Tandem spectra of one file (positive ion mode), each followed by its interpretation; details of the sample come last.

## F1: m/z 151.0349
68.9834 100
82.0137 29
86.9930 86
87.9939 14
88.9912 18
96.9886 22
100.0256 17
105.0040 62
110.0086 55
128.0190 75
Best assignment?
Likely magnesium adduct ion: MgC5H7N2O2+. Retention 0.2 min.

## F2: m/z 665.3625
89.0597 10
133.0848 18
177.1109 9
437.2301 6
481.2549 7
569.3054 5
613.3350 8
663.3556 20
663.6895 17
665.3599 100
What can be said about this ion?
Small ions: 89.0597 C4H9O2+. Formula: undetermined. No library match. Retention 4.4 min.

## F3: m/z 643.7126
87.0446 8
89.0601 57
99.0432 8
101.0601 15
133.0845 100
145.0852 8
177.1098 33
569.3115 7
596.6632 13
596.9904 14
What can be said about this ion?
Small ions: 101.0601 C5H9O2+, 89.0601 C4H9O2+. Formula: undetermined. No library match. Retention 4.4 min.

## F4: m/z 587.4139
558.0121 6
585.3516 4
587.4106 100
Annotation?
The ion is C30H60NaO9+. This ion alone may not settle the call. Retention 8.3 min.

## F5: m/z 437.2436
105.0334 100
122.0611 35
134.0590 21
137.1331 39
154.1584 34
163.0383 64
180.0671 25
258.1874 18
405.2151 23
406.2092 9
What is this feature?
Main product ions: 163.0383 C9H7O3+, 105.0334 C7H5O+. Best ion formula, uncertain: C26H33N2O4+. Retention 5.8 min.

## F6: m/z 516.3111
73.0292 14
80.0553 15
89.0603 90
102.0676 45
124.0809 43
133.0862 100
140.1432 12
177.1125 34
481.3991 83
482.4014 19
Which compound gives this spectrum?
Small ions: 140.1432 C9H18N+, 133.0862 C6H13O3+. Formula: undetermined. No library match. Retention 4.1 min.

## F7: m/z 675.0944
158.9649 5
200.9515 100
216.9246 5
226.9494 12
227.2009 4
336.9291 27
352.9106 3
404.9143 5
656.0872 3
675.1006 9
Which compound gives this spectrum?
Reads as inorganic or metal-containing ion. Retention 9.3 min.

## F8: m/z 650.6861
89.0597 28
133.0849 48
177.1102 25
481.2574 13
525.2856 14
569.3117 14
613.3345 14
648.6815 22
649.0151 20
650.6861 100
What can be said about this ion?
Small ions: 89.0597 C4H9O2+. Formula: undetermined. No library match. Retention 4.4 min.

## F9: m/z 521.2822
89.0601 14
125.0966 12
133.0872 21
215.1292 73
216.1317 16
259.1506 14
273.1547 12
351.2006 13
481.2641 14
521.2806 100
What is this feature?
Small ions: 89.0601 C4H9O2+. Formula: undetermined. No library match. Retention 4.9 min.

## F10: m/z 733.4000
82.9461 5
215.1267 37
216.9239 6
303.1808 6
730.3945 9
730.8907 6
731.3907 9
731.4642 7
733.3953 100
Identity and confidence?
Tentative formulas, best first: C36H61O15+ (35% of fragment height). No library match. Retention 5.5 min.

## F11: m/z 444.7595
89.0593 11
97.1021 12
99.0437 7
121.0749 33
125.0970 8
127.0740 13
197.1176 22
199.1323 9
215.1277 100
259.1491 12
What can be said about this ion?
Small ions: 99.0437 C5H7O2+, 89.0593 C4H9O2+. Formula: undetermined. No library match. Retention 4.7 min.

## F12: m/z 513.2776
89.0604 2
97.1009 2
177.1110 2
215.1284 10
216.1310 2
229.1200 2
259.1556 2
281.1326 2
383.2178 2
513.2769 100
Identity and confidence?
Small ions: 97.1009 C7H13+. Formula: undetermined. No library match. Retention 4.8 min.

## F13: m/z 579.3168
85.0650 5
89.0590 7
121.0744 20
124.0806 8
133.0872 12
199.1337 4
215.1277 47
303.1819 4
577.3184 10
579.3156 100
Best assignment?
Small ions: 89.0590 C4H9O2+, 85.0650 C5H9O+. Formula: undetermined. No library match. Retention 4.9 min.

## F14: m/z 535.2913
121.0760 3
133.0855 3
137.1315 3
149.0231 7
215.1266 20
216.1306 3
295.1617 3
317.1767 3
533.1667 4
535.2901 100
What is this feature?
Small ions: 133.0855 C6H13O3+, 121.0760 C7H9N2+. Formula: undetermined. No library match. Retention 4.8 min.

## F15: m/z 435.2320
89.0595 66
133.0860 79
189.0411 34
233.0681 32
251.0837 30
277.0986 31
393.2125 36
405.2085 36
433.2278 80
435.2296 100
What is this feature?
Small ions: 133.0860 C6H13O3+, 89.0595 C4H9O2+. Formula: undetermined. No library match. Retention 4.1 min.

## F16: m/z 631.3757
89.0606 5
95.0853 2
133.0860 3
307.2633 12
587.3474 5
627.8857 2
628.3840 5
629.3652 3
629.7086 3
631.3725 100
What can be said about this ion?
Small ions: 133.0860 C6H13O3+, 95.0853 C7H11+. Formula: undetermined. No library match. Retention 6.6 min.

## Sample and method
Source given for the study: Marine Sediment
Instrument: impact
Material: marine reef sediment
Extract: 50% methanol
Method: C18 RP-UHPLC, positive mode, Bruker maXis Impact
Project: SEED Sediment Samples Dec 2018
Keywords: Marine Sediment, Reef, Soil
Repository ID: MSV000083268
